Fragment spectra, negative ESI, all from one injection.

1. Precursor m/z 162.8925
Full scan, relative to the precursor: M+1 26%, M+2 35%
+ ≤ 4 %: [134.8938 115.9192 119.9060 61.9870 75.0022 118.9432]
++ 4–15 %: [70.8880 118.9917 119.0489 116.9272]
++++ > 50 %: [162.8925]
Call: Reads as inorganic or metal-containing ion. A better scan would help confirm this. Retention 5 s. CE 21.5.

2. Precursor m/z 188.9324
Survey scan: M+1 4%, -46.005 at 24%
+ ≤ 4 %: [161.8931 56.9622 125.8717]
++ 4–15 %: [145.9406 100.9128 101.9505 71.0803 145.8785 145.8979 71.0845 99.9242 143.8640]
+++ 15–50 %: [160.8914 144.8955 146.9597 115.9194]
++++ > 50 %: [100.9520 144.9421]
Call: Reads as inorganic or metal-containing ion. Retention 4 s. CE 21.5.

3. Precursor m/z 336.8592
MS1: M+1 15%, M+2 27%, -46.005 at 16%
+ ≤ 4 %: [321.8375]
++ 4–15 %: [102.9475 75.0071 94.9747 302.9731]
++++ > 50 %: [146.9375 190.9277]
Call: Reads as inorganic or metal-containing ion. Retention 5 s. CE 21.5.

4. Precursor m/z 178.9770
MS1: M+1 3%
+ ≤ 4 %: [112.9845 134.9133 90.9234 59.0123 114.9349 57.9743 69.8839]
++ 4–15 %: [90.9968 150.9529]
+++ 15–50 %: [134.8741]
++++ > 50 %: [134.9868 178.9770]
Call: Reads as inorganic or metal-containing ion. Retention 4 s. CE 21.5.

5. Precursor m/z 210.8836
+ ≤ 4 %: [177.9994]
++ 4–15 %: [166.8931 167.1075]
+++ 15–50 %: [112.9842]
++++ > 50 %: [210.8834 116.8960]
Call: Reads as inorganic or metal-containing ion. Retention 5 s. CE 21.5.

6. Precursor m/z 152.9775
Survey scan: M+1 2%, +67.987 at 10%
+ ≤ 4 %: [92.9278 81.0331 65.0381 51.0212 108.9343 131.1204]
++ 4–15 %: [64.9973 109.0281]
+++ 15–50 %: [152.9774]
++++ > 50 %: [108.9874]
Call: Reads as inorganic or metal-containing ion. Retention 5 s. CE 21.5.

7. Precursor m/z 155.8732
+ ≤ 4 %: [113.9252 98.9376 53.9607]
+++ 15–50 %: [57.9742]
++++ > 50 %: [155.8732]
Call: Reads as inorganic or metal-containing ion. A better scan would help confirm this. Retention 4 s. CE 21.5.

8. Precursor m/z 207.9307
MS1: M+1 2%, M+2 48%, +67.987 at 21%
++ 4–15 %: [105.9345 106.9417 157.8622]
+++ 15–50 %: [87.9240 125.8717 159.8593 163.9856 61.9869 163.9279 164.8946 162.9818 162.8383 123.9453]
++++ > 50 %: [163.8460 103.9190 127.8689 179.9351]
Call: Reads as inorganic or metal-containing ion. Retention 4 s. CE 21.5.

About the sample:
Organism: Solanum lycopersicum
Acquired on: Thermo Q Exactive Plus Orbitrap
Material: roots
Treatment: hypoxia (48 h waterlogging)
Extract: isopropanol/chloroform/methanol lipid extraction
Strain: Moneymaker
Method: C30 reversed phase, negative mode
Run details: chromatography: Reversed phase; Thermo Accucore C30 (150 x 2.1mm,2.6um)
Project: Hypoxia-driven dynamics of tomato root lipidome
